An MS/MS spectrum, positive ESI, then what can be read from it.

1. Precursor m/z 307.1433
(290.117 1000) = C11H20N3O4S+ (NH3 lost)
(70.065 956) = C4H8N+
(164.082 558) = C8H10N3O+ (C3H13NO3S lost)
(122.071 537) = C6H8N3+ (C5H15NO4S lost)
(113.071 474) = C5H9N2O+ (C6H14N2O3S lost)
(144.048 344) = C6H10NOS+ (C5H13N3O3 lost)
(104.053 326) = C4H10NS+
(150.058 324) = C5H12NO2S+ (C6H11N3O2 lost)
(115.087 172) = C5H11N2O+ (C6H12N2O3S lost)
(56.050 162) = C3H6N+
(133.032 161) = C5H9O2S+ (C6H14N4O2 lost)
(61.011 146) = C2H5S+
(196.108 116) = C9H14N3O2+ (C2H9NO2S lost)
(273.091 112)
(307.146 107) = C11H23N4O4S+ precursor
(84.044 94) = C4H6NO+
(225.089 74)
(179.082 71) = C9H11N2O2+ (C2H12N2O2S lost)
(116.071 70) = C5H10NO2+ (C6H13N3O2S lost)
(197.091 61) = C9H13N2O3+ (C2H10N2OS lost)
(110.072 61) = C5H8N3+ (C6H15NO4S lost)
(86.096 60) = C5H12N+
(74.060 57) = C3H8NO+
(72.081 54) = C4H10N+
(218.249 48)
(81.045 45) = C4H5N2+
(60.044 45) = C2H6NO+
(74.987 44)
Best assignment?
C11H23N4O4S+; most likely C11H22N4O4S as [M+H]+. No structure assigned. Eluted at 65 s.

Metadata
Sample origin: Homo sapiens
MS platform: Q Exactive
Treatment: before Trikafta
Clinical group: cystic fibrosis
Project: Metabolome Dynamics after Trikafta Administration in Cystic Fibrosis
